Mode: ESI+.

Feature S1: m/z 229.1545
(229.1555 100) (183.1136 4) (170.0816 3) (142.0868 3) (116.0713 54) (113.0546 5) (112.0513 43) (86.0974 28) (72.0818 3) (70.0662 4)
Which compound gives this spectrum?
Low-mass fragments fit 142.0868 C7H12NO2+, 116.0713 C5H10NO2+, 86.0974 C5H12N+, 72.0818 C4H10N+, 70.0662 C4H8N+. No formula scored well. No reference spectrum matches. tR 6.3 min.

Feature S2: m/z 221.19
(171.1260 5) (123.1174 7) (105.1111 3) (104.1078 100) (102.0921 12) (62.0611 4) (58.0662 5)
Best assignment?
Low-mass fragments fit 123.1174 C9H15+. No formula scored well. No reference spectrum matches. tR 6.7 min.

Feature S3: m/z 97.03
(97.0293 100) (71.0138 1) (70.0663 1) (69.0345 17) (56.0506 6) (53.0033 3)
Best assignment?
Low-mass fragments fit 71.0138 C3H3O2+, 69.0345 C4H5O+. No formula scored well. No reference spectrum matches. tR 6.4 min.

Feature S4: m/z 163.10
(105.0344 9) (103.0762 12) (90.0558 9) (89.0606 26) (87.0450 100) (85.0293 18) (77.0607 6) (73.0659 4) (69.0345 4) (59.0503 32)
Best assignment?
No formula scored well. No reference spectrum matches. tR 6.6 min.

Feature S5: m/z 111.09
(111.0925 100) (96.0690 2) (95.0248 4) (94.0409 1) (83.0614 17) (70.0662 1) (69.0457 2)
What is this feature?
No formula scored well. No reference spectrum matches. tR 6.2 min.

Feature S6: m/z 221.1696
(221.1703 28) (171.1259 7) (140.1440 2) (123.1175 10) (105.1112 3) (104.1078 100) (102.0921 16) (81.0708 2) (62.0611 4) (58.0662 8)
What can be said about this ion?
Low-mass fragments fit 104.1078 C5H14NO+, 102.0921 C5H12NO+. No formula scored well. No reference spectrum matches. tR 6.7 min.

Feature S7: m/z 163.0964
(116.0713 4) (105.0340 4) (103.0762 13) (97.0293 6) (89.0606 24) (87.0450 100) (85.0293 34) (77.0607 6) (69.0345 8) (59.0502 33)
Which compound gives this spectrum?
Low-mass fragments fit 103.0762 C5H11O2+, 89.0606 C4H9O2+, 87.0450 C4H7O2+, 77.0607 C3H9O2+. No formula scored well. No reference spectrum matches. tR 6.4 min.

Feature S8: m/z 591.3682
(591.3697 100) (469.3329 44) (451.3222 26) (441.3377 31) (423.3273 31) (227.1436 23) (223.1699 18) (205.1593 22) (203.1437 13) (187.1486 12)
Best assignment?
No formula scored well. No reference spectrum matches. tR 6.1 min.

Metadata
Species: Avena barbata
MS platform: Q Exactive
Study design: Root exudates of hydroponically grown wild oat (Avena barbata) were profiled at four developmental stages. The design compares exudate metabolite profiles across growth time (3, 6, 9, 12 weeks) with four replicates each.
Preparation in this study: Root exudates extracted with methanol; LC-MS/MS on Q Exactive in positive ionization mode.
Sample: material: root exudate; method: positive mode, MS/MS, Q Exactive; extract: methanol; setting: hydroponic culture; time: 3 weeks
Data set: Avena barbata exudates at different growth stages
